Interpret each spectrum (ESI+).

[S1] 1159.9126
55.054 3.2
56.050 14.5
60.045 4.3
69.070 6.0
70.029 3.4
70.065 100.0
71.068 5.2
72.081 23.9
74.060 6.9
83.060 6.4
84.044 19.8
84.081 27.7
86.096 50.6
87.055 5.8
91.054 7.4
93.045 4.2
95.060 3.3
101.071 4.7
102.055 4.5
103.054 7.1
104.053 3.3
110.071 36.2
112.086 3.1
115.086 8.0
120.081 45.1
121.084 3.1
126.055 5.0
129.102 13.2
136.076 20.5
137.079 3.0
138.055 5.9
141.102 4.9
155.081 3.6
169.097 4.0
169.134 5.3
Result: Small ions: 169.134 C9H17N2O+, 138.055 C7H8NO2+, 136.076 C8H10NO+, 129.102 C6H13N2O+, 120.081 C8H10N+, 115.086 C5H11N2O+, 110.071 C5H8N3+, 103.054 C8H7+, 91.054 C7H7+, 87.055 C3H7N2O+, 86.096 C5H12N+, 84.081 C5H10N+, 84.044 C4H6NO+, 83.060 C4H7N2+, 74.060 C3H8NO+, 72.081 C4H10N+, 70.065 C4H8N+, 69.070 C5H9+, 56.050 C3H6N+. Observed at 5.3 min.

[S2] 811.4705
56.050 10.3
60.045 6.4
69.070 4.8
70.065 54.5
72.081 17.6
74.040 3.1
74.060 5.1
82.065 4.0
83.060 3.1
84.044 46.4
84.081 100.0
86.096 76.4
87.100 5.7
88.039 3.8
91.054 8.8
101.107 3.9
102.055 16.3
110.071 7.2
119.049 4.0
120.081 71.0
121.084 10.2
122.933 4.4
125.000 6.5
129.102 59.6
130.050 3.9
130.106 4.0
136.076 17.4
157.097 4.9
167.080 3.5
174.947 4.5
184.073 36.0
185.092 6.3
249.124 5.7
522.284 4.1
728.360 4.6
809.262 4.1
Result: Small ions: 136.076 C8H10NO+, 129.102 C6H13N2O+, 120.081 C8H10N+, 110.071 C5H8N3+, 102.055 C4H8NO2+, 91.054 C7H7+, 86.096 C5H12N+, 84.081 C5H10N+, 84.044 C4H6NO+, 74.060 C3H8NO+, 72.081 C4H10N+, 70.065 C4H8N+, 60.045 C2H6NO+, 56.050 C3H6N+. Observed at 5.3 min.

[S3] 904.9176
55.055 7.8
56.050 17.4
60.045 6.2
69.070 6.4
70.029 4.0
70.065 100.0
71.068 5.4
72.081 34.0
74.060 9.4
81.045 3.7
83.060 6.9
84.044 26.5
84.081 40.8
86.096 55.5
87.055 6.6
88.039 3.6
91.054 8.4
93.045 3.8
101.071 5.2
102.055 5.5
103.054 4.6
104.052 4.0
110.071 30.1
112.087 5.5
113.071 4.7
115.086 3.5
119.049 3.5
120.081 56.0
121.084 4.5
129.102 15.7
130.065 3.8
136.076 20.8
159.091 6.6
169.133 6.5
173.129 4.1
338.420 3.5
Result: Small ions: 169.133 C9H17N2O+, 159.091 C10H11N2+, 136.076 C8H10NO+, 129.102 C6H13N2O+, 120.081 C8H10N+, 110.071 C5H8N3+, 102.055 C4H8NO2+, 101.071 C4H9N2O+, 91.054 C7H7+, 87.055 C3H7N2O+, 86.096 C5H12N+, 84.081 C5H10N+, 84.044 C4H6NO+, 83.060 C4H7N2+, 74.060 C3H8NO+, 72.081 C4H10N+, 70.065 C4H8N+, 69.070 C5H9+, 60.045 C2H6NO+, 56.050 C3H6N+, 55.055 C4H7+. Observed at 5.3 min.

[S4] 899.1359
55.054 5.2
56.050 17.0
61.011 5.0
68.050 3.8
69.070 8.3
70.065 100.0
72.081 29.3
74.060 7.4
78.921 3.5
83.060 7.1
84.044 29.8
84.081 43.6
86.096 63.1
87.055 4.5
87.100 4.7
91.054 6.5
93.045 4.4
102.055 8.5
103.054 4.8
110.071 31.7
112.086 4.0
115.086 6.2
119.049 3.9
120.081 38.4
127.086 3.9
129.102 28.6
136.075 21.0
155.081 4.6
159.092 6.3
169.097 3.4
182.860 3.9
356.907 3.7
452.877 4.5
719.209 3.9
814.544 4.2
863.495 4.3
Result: Small ions: 159.092 C10H11N2+, 136.075 C8H10NO+, 129.102 C6H13N2O+, 120.081 C8H10N+, 115.086 C5H11N2O+, 110.071 C5H8N3+, 102.055 C4H8NO2+, 91.054 C7H7+, 86.096 C5H12N+, 84.081 C5H10N+, 84.044 C4H6NO+, 83.060 C4H7N2+, 74.060 C3H8NO+, 72.081 C4H10N+, 70.065 C4H8N+, 69.070 C5H9+, 56.050 C3H6N+, 55.054 C4H7+. Observed at 5.4 min.

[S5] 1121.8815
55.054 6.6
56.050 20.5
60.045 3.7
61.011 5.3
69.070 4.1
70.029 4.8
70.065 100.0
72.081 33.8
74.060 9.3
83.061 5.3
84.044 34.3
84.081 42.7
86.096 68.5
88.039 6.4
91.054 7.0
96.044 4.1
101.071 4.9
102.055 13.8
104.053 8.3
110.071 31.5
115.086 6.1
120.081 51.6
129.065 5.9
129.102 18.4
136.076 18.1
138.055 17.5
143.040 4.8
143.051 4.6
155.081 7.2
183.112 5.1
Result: Small ions: 155.081 C7H11N2O2+, 138.055 C7H8NO2+, 136.076 C8H10NO+, 129.102 C6H13N2O+, 129.065 C5H9N2O2+, 120.081 C8H10N+, 115.086 C5H11N2O+, 110.071 C5H8N3+, 102.055 C4H8NO2+, 91.054 C7H7+, 88.039 C3H6NO2+, 86.096 C5H12N+, 84.081 C5H10N+, 84.044 C4H6NO+, 83.061 C4H7N2+, 74.060 C3H8NO+, 72.081 C4H10N+, 70.065 C4H8N+, 56.050 C3H6N+, 55.054 C4H7+. Observed at 5.3 min.

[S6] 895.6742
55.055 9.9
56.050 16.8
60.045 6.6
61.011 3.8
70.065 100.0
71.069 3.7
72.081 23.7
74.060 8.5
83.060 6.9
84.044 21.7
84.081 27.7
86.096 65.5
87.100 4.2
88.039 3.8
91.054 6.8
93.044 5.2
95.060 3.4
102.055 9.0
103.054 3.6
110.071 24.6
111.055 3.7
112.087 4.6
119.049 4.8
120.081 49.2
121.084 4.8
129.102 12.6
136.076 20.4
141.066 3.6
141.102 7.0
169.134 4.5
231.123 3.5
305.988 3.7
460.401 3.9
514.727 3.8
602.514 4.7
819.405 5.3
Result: Small ions: 141.102 C7H13N2O+, 136.076 C8H10NO+, 129.102 C6H13N2O+, 120.081 C8H10N+, 110.071 C5H8N3+, 102.055 C4H8NO2+, 93.044 C5H5N2+, 91.054 C7H7+, 86.096 C5H12N+, 84.081 C5H10N+, 84.044 C4H6NO+, 83.060 C4H7N2+, 74.060 C3H8NO+, 72.081 C4H10N+, 70.065 C4H8N+, 60.045 C2H6NO+, 56.050 C3H6N+, 55.055 C4H7+. Observed at 5.4 min.

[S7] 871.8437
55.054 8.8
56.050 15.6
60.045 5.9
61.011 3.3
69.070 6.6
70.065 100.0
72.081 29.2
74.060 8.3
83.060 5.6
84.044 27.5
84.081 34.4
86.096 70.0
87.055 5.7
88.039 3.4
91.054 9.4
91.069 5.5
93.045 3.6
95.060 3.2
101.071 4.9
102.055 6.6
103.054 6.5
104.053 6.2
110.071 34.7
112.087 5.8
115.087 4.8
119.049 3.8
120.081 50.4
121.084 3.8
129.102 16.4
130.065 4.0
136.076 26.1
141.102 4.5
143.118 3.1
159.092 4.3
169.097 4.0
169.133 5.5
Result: Small ions: 169.133 C9H17N2O+, 136.076 C8H10NO+, 129.102 C6H13N2O+, 120.081 C8H10N+, 112.087 C5H10N3+, 110.071 C5H8N3+, 103.054 C8H7+, 102.055 C4H8NO2+, 91.054 C7H7+, 87.055 C3H7N2O+, 86.096 C5H12N+, 84.081 C5H10N+, 84.044 C4H6NO+, 83.060 C4H7N2+, 74.060 C3H8NO+, 72.081 C4H10N+, 70.065 C4H8N+, 69.070 C5H9+, 60.045 C2H6NO+, 56.050 C3H6N+, 55.054 C4H7+. Observed at 5.3 min.

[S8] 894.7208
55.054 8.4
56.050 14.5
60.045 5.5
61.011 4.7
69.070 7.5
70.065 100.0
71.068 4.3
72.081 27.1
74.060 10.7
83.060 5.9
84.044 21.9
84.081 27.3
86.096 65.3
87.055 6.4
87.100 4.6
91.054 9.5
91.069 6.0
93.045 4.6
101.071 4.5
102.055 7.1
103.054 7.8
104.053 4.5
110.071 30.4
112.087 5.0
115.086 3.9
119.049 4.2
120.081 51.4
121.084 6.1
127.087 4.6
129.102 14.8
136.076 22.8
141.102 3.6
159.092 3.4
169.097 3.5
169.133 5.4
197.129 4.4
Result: Small ions: 169.133 C9H17N2O+, 136.076 C8H10NO+, 129.102 C6H13N2O+, 120.081 C8H10N+, 110.071 C5H8N3+, 103.054 C8H7+, 102.055 C4H8NO2+, 91.054 C7H7+, 87.055 C3H7N2O+, 86.096 C5H12N+, 84.081 C5H10N+, 84.044 C4H6NO+, 83.060 C4H7N2+, 74.060 C3H8NO+, 72.081 C4H10N+, 70.065 C4H8N+, 69.070 C5H9+, 60.045 C2H6NO+, 56.050 C3H6N+, 55.054 C4H7+. Observed at 5.3 min.

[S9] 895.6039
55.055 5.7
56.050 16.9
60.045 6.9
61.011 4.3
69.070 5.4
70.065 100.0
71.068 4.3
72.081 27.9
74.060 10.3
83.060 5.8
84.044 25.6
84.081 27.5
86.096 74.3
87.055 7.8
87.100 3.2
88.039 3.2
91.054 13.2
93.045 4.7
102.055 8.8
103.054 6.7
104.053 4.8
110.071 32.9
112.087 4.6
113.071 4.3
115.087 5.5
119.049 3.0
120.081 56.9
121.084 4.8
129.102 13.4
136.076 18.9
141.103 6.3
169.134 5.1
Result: Likely formula C26H41NO5 ([2M+H]+, ion C52H83N2O10+). Another ion of the same compound would help confirm this. Estimated probability 0.78. Observed at 5.3 min.
Annotated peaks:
  55.055 = C4H7+
  56.050 = C3H6N+
  60.045 = C2H6NO+
  69.070 = C5H9+
  70.065 = C4H8N+
  72.081 = C4H10N+
  74.060 = C3H8NO+
  83.060 = C4H7N2+
  84.044 = C4H6NO+
  84.081 = C5H10N+
  86.096 = C5H12N+
  87.055 = C3H7N2O+
  91.054 = C7H7+
  93.045 = C5H5N2+
  102.055 = C4H8NO2+
  103.054 = C8H7+
  113.071 = C5H9N2O+
  115.087 = C5H11N2O+
  120.081 = C8H10N+
  129.102 = C6H13N2O+
  136.076 = C8H10NO+
  141.103 = C7H13N2O+
  169.134 = C9H17N2O+

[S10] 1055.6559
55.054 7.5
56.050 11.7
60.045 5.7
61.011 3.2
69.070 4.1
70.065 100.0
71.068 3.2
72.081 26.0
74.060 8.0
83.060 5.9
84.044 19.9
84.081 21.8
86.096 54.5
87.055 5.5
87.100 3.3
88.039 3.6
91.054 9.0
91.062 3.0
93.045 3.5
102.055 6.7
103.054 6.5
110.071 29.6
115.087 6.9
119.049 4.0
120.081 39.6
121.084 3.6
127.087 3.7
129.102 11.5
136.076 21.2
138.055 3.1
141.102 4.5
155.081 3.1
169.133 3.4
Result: Small ions: 136.076 C8H10NO+, 129.102 C6H13N2O+, 120.081 C8H10N+, 115.087 C5H11N2O+, 110.071 C5H8N3+, 103.054 C8H7+, 102.055 C4H8NO2+, 91.054 C7H7+, 87.055 C3H7N2O+, 86.096 C5H12N+, 84.081 C5H10N+, 84.044 C4H6NO+, 83.060 C4H7N2+, 74.060 C3H8NO+, 72.081 C4H10N+, 70.065 C4H8N+, 60.045 C2H6NO+, 56.050 C3H6N+, 55.054 C4H7+. Observed at 5.3 min.

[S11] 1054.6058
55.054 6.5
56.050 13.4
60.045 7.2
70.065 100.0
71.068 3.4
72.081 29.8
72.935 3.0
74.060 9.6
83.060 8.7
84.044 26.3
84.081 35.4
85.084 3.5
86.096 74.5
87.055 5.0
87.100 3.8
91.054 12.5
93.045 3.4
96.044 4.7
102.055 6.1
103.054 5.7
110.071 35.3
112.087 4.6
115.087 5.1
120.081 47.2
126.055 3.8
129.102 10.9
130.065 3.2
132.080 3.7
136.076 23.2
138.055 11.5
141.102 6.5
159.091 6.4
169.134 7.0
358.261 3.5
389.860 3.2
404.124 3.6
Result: Small ions: 169.134 C9H17N2O+, 159.091 C10H11N2+, 141.102 C7H13N2O+, 138.055 C7H8NO2+, 136.076 C8H10NO+, 129.102 C6H13N2O+, 120.081 C8H10N+, 115.087 C5H11N2O+, 110.071 C5H8N3+, 103.054 C8H7+, 102.055 C4H8NO2+, 91.054 C7H7+, 87.055 C3H7N2O+, 86.096 C5H12N+, 84.081 C5H10N+, 84.044 C4H6NO+, 83.060 C4H7N2+, 74.060 C3H8NO+, 72.081 C4H10N+, 70.065 C4H8N+, 60.045 C2H6NO+, 56.050 C3H6N+, 55.054 C4H7+. Observed at 5.4 min.

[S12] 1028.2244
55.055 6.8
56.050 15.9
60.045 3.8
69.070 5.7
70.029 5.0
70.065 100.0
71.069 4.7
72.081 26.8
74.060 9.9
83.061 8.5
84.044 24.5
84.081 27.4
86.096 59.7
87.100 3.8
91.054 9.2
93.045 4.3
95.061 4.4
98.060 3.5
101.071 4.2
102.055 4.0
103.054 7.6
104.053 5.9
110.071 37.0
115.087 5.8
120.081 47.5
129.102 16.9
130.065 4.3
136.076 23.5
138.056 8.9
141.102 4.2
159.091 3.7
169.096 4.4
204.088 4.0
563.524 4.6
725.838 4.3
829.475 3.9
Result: Small ions: 136.076 C8H10NO+, 129.102 C6H13N2O+, 120.081 C8H10N+, 115.087 C5H11N2O+, 110.071 C5H8N3+, 103.054 C8H7+, 91.054 C7H7+, 86.096 C5H12N+, 84.081 C5H10N+, 84.044 C4H6NO+, 83.061 C4H7N2+, 74.060 C3H8NO+, 72.081 C4H10N+, 70.065 C4H8N+, 70.029 C3H4NO+, 69.070 C5H9+, 56.050 C3H6N+, 55.055 C4H7+. Observed at 5.3 min.

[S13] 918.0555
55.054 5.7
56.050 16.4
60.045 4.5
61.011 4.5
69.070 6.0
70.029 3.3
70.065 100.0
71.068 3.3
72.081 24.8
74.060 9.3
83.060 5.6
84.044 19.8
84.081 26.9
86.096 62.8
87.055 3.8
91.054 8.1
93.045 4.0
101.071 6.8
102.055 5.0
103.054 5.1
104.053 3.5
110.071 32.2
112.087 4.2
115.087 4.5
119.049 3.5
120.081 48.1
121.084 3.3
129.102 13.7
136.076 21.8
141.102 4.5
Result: Small ions: 136.076 C8H10NO+, 129.102 C6H13N2O+, 120.081 C8H10N+, 110.071 C5H8N3+, 103.054 C8H7+, 102.055 C4H8NO2+, 101.071 C4H9N2O+, 91.054 C7H7+, 86.096 C5H12N+, 84.081 C5H10N+, 84.044 C4H6NO+, 83.060 C4H7N2+, 74.060 C3H8NO+, 72.081 C4H10N+, 70.065 C4H8N+, 69.070 C5H9+, 56.050 C3H6N+, 55.054 C4H7+. Observed at 5.3 min.

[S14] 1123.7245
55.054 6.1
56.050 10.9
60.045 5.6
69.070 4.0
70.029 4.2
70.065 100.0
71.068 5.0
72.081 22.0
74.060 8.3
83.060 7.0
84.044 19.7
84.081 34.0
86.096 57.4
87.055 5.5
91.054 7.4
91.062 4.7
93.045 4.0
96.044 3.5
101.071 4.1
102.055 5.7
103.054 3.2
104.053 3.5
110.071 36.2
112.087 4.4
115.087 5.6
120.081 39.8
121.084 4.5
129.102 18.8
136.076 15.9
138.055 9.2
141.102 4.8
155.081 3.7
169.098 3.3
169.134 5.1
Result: Small ions: 169.134 C9H17N2O+, 138.055 C7H8NO2+, 136.076 C8H10NO+, 129.102 C6H13N2O+, 120.081 C8H10N+, 115.087 C5H11N2O+, 110.071 C5H8N3+, 102.055 C4H8NO2+, 91.054 C7H7+, 87.055 C3H7N2O+, 86.096 C5H12N+, 84.081 C5H10N+, 84.044 C4H6NO+, 83.060 C4H7N2+, 74.060 C3H8NO+, 72.081 C4H10N+, 70.065 C4H8N+, 60.045 C2H6NO+, 56.050 C3H6N+, 55.054 C4H7+. Observed at 5.3 min.

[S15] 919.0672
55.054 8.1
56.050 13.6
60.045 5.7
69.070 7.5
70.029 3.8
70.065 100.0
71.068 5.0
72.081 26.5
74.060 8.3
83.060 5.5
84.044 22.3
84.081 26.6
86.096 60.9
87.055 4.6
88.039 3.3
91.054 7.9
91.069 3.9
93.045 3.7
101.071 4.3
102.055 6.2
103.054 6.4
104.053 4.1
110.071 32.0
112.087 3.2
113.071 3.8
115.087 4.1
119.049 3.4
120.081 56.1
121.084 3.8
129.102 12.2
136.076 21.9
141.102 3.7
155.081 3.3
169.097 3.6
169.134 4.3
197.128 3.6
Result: Small ions: 136.076 C8H10NO+, 129.102 C6H13N2O+, 120.081 C8H10N+, 110.071 C5H8N3+, 103.054 C8H7+, 102.055 C4H8NO2+, 91.054 C7H7+, 86.096 C5H12N+, 84.081 C5H10N+, 84.044 C4H6NO+, 83.060 C4H7N2+, 74.060 C3H8NO+, 72.081 C4H10N+, 70.065 C4H8N+, 69.070 C5H9+, 60.045 C2H6NO+, 56.050 C3H6N+, 55.054 C4H7+. Observed at 5.3 min.

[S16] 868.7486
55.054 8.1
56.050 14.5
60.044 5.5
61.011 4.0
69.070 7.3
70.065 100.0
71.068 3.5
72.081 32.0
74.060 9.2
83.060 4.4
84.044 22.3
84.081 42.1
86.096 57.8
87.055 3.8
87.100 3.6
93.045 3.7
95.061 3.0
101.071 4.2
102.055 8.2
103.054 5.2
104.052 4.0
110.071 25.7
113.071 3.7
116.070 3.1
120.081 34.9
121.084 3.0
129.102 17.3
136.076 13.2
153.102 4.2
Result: Small ions: 136.076 C8H10NO+, 129.102 C6H13N2O+, 120.081 C8H10N+, 110.071 C5H8N3+, 103.054 C8H7+, 102.055 C4H8NO2+, 86.096 C5H12N+, 84.081 C5H10N+, 84.044 C4H6NO+, 74.060 C3H8NO+, 72.081 C4H10N+, 70.065 C4H8N+, 69.070 C5H9+, 60.044 C2H6NO+, 56.050 C3H6N+, 55.054 C4H7+. Observed at 5.3 min.

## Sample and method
Organism: Mus musculus
Instrument: Q Exactive
Study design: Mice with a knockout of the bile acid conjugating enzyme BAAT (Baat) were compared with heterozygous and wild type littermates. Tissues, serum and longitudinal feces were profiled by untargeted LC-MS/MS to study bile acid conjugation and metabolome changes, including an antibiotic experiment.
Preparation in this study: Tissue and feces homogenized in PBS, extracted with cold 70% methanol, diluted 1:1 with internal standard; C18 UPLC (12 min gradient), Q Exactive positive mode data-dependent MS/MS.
Material: kidney
Genotype: wild type
Extract: 70% methanol
Study: BAAT knockout mouse metabolome
Keywords: Mouse, bile acid, BAAT
